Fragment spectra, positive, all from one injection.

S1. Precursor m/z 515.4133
95.0810 / 12%; 105.0020 / 12% [C3H5O2S+]; 115.0201 / 52% [C5H7OS+]; 133.0312 / 38% [C5H9O2S+]; 143.0167 / 100% [C6H7O2S+]; 144.0173 / 27%; 189.1319 / 12% [C10H21OS+]; 381.2926 / 12%; 513.4149 / 15%; 515.4204 / 17%
Ion formula probably C30H59O4S+. Retention time: 8.9 min.

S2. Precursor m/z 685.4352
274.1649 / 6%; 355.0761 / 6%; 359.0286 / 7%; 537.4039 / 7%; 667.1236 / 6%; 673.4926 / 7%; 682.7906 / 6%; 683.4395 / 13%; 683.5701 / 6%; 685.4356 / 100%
The ion is C42H63NaO4P+. Another ion of the same compound would help confirm this. Retention time: 9.0 min.

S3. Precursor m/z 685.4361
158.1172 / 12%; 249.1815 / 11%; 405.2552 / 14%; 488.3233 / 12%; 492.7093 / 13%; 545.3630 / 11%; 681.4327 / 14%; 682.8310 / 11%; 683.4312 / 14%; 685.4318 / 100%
Ion formula probably C42H63NaO4P+. Another ion of the same compound would help confirm this. Retention time: 8.7 min.

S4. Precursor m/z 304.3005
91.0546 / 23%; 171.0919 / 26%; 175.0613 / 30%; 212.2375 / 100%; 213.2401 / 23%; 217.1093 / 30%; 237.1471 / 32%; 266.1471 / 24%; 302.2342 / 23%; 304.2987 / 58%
Tentatively Benzododecinium, CCCCCCCCCCCC[N+](C)(C)Cc1ccccc1 or a related isomer (C21H38N, [M]+). Some main peaks are unassigned, so the spectrum may be mixed. Retention time: 8.8 min.

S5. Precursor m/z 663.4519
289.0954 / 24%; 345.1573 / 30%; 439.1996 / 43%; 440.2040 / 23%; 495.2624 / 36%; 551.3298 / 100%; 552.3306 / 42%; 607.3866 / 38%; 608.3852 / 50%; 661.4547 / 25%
The ion is C42H64O4P+. Retention time: 9.0 min.

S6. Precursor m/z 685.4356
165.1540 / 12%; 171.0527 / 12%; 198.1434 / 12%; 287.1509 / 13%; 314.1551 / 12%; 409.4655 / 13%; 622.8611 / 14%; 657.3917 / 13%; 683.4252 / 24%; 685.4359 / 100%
Ion formula probably C42H63NaO4P+. Another ion of the same compound would help confirm this. Retention time: 8.9 min.

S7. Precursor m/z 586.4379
306.1223 / 40% [C16H21NO3P+]; 362.1840 / 47% [C20H29NO3P+]; 363.1912 / 22%; 418.2487 / 52% [C24H37NO3P+]; 419.2529 / 16%; 474.3108 / 100% [C28H45NO3P+]; 475.3155 / 49%; 530.3748 / 26% [C32H53NO3P+ (loss of C4H8)]; 531.3787 / 16%; 583.8859 / 12%
C36H61NO3P+; most likely C36H60NO3P as [M+H]+. No structure assigned. Likely class: Benzene and substituted derivatives. Retention time: 8.7 min.
Possible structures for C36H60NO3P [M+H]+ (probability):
- CCCCN(CCCC)P(=O)(Oc1ccc(C(C)(C)C)cc1C(C)(C)C)Oc1ccc(C(C)(C)C)cc1C(C)(C)C (in silico) (0.11)
- CC(C)(C)c1cc(C(C)(C)C)c(OP(N)(=O)Oc2c(C(C)(C)C)cc(C(C)(C)C)cc2C(C)(C)C)c(C(C)(C)C)c1 (in silico) (0.03)
- not listed (0.86)

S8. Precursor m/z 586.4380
306.1269 / 39%; 307.1253 / 9%; 362.1885 / 52% [C20H29NO3P+]; 363.1875 / 9%; 418.2499 / 75% [C24H37NO3P+]; 419.2507 / 17%; 474.3118 / 100% [C28H45NO3P+]; 475.3165 / 33%; 530.3718 / 26% [C32H53NO3P+ (loss of C4H8)]; 531.3818 / 16%
C36H61NO3P+; most likely C36H60NO3P as [M+H]+. No structure assigned. Likely class: Benzene and substituted derivatives. Retention time: 8.7 min.
Possible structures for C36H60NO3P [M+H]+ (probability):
- CCCCN(CCCC)P(=O)(Oc1ccc(C(C)(C)C)cc1C(C)(C)C)Oc1ccc(C(C)(C)C)cc1C(C)(C)C (in silico) (0.11)
- CC(C)(C)c1cc(C(C)(C)C)c(OP(N)(=O)Oc2c(C(C)(C)C)cc(C(C)(C)C)cc2C(C)(C)C)c(C(C)(C)C)c1 (in silico) (0.03)
- not listed (0.86)

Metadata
MS platform: maXis
Run type: standard
Dose: 10 µM
Extract: methanol
Title: NIH Pharmacologically Active Library
Repository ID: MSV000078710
